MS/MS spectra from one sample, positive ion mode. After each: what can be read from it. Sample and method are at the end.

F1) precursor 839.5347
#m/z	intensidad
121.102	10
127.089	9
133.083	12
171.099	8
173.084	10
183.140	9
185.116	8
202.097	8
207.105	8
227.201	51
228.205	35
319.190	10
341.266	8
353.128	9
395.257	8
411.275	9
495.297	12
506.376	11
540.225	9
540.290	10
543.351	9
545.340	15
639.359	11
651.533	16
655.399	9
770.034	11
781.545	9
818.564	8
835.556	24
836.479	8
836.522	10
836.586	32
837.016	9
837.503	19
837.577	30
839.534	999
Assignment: Ion formula probably C40H80NaO16+. This ion alone may not settle the call. tR 363 s.

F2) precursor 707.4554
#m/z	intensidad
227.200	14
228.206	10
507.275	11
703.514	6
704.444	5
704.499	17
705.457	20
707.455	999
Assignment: Ion formula probably C34H68NaO13+. A better scan would help confirm this. tR 364 s.

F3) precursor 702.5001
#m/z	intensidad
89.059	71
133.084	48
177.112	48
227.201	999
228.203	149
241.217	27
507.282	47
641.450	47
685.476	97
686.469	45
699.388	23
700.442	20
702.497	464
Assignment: Ion formula probably C34H72NO13+. A better scan would help confirm this. tR 364 s.

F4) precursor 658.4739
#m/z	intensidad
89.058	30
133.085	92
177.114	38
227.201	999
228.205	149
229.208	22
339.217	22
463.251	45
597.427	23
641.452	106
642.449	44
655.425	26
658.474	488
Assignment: Ion formula probably C32H68NO12+. A better scan would help confirm this. tR 365 s.

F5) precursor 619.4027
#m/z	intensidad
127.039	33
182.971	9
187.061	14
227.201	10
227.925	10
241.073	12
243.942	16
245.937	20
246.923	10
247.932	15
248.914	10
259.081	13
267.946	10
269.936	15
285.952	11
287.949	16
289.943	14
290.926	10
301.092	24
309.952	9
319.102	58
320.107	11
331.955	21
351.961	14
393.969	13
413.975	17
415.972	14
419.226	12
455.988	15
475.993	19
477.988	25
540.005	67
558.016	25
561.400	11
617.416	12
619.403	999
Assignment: Ion formula probably C30H60NaO11+. A better scan would help confirm this. tR 367 s.

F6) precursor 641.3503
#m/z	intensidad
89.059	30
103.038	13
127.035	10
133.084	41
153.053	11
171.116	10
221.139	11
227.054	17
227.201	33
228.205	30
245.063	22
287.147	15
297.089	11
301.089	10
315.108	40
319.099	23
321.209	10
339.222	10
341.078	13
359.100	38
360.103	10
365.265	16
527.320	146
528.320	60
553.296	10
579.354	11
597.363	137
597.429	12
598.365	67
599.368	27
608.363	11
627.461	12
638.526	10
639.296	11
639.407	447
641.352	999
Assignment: Assigned ions: 597.363 C30H54NaO10+, 319.099 C11H20NaO9+, 315.108 C14H19O8+, 245.063 C8H14NaO7+, 227.201 C14H27O2+, 89.059 C4H9O2+. Ion C31H54NaO12+, likely [M+Na]+ of C31H54O12; structure open. tR 370 s.

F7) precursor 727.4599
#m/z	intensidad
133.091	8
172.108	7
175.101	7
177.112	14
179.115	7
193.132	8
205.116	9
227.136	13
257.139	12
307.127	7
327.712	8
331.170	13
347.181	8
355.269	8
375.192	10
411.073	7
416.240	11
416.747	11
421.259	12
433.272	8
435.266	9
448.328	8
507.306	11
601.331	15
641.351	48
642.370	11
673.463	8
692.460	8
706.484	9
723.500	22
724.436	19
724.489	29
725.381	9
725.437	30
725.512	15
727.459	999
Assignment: Ion formula probably C39H67O12+. A better scan would help confirm this. tR 371 s.

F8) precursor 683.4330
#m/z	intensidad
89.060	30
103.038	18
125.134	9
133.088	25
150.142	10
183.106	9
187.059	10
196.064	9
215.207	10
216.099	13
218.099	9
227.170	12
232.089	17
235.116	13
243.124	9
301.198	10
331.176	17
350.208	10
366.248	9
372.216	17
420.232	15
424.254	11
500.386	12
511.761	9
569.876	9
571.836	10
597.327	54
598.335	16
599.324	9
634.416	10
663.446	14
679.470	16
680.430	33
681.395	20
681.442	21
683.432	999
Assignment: Ion formula probably C35H64NaO11+. This ion alone may not settle the call. tR 371 s.

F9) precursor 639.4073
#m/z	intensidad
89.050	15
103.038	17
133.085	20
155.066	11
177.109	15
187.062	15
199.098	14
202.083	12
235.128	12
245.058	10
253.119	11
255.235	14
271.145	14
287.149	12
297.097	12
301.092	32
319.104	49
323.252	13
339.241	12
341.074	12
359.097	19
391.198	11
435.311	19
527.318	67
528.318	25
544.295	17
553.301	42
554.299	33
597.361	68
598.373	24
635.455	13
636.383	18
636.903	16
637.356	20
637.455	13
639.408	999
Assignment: Mass differences fit C3H6 to 597.361. Ion formula probably C33H60NaO10+. A better scan would help confirm this. tR 372 s.

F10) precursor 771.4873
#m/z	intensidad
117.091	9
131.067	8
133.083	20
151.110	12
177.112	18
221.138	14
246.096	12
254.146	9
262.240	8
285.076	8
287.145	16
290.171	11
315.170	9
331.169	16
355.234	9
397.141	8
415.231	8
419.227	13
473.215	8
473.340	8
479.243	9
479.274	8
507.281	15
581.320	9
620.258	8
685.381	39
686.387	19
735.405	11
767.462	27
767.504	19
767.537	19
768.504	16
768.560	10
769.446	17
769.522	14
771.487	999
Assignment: Ion formula probably C41H71O13+. A better scan would help confirm this. tR 372 s.

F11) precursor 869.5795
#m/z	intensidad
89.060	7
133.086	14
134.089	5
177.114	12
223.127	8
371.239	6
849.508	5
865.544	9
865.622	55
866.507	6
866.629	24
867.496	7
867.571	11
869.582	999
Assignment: Ion formula probably C42H86NaO16+. This ion alone may not settle the call. tR 374 s.

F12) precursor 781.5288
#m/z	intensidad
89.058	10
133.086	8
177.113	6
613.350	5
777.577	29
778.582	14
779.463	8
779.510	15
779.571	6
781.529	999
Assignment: Ion formula probably C38H78NaO14+. This ion alone may not settle the call. tR 374 s.

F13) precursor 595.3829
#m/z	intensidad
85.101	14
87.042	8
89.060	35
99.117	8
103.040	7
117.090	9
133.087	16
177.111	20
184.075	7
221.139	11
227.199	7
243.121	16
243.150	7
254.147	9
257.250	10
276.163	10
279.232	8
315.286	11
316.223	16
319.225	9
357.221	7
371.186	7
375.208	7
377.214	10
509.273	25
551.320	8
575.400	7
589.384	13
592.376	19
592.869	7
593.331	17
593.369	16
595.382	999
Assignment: Ion formula probably C33H55O9+. A better scan would help confirm this. tR 375 s.

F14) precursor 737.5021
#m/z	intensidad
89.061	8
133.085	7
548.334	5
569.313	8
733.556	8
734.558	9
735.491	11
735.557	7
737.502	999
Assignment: Ion formula probably C36H74NaO13+. A better scan would help confirm this. tR 375 s.

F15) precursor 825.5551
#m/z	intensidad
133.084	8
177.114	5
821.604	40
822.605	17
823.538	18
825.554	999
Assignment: Ion formula probably C40H82NaO15+. This ion alone may not settle the call. tR 375 s.

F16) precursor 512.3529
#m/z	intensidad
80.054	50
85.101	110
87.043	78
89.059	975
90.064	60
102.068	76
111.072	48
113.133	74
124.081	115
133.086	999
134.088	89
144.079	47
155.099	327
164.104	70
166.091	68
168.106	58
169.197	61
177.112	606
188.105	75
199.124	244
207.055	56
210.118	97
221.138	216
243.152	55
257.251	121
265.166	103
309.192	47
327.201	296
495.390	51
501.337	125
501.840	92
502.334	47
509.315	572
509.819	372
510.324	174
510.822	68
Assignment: By mass alone: 133.086 C6H13O3+, 113.133 C8H17+, 89.059 C4H9O2+, 85.101 C6H13+. Commonly read as 133.086 (polyethylene glycol unit), 89.059 (polyethylene glycol unit), though other structures fit. No confident formula. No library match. tR 377 s.
